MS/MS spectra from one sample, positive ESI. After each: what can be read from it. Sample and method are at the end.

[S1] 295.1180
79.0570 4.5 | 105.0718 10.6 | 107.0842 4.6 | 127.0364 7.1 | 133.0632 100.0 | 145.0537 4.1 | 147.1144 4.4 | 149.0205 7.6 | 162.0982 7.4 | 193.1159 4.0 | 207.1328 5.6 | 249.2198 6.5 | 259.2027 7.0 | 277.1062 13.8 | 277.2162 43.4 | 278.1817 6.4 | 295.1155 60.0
Neutral losses: H2O to 277.1062, C6H10O5 to 133.0632. No formula scored well. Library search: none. Observed at 0.6 min.

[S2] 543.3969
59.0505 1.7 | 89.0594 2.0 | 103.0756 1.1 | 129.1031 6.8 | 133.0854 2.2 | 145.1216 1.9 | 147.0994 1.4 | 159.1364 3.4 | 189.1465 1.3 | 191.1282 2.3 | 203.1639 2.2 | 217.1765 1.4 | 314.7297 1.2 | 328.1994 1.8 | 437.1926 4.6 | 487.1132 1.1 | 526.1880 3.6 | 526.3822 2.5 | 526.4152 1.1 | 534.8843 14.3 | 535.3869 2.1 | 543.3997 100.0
Fragments with one fitting formula: 103.0756 C5H11O2+, 89.0594 C4H9O2+. No formula scored well. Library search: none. Observed at 0.8 min.

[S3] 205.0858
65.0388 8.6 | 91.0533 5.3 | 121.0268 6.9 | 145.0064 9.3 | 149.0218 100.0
The ion is C12H13O3+. A better scan would help confirm this. Some main peaks are unassigned, so the spectrum may be mixed. Observed at 1.1 min.

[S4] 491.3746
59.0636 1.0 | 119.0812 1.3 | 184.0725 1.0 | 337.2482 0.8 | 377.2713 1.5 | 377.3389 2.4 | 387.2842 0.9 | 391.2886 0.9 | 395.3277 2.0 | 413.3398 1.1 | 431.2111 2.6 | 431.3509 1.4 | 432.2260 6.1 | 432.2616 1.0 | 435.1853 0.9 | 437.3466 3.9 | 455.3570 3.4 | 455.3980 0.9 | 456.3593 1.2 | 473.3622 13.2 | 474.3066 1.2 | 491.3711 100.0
Likely formula C30H50O5 ([M+H]+, ion C30H51O5+). Observed at 1.1 min.

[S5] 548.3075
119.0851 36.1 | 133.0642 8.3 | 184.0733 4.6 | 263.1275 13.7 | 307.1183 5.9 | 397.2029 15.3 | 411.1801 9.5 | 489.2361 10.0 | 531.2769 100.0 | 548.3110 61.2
Neutral losses: NH3 to 531.2769. Fragments with one fitting formula: 119.0851 C9H11+. No formula scored well. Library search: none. Observed at 2.0 min.

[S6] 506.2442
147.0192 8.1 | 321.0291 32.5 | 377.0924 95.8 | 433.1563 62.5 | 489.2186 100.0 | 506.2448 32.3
Candidate ion formulas, none certain: C29H33FN3O4+ (98% of fragment height); C27H37N3NaO3S+ (98% of fragment height). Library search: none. Observed at 2.1 min.

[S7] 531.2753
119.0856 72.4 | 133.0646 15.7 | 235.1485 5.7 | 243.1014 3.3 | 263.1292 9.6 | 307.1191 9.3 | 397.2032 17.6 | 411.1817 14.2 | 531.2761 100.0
Best ion formula, uncertain: C33H39O6+. This ion alone may not settle the call. Observed at 2.2 min.
Annotated peaks: 119.0856 C9H11+ | 133.0646 C9H9O+ | 235.1485 C18H19+ | 243.1014 C15H15O3+ | 531.2761 C33H39O6+ precursor

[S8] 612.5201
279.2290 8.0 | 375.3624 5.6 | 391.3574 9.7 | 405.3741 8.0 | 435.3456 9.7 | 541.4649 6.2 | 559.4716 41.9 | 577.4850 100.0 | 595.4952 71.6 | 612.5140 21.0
Likely formula C36H66O6 ([M+NH4]+, ion C36H70NO6+). Observed at 2.2 min.
Annotated peaks: 375.3624 C26H47O+ | 391.3574 C26H47O2+ | 405.3741 C27H49O2+ | 559.4716 C36H63O4+ (2 H2O + NH3 lost) | 595.4952 C36H67O6+ (NH3 lost) | 612.5140 C36H70NO6+ precursor

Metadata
Method: positive mode QTOF
Run type: pooled QC
Study: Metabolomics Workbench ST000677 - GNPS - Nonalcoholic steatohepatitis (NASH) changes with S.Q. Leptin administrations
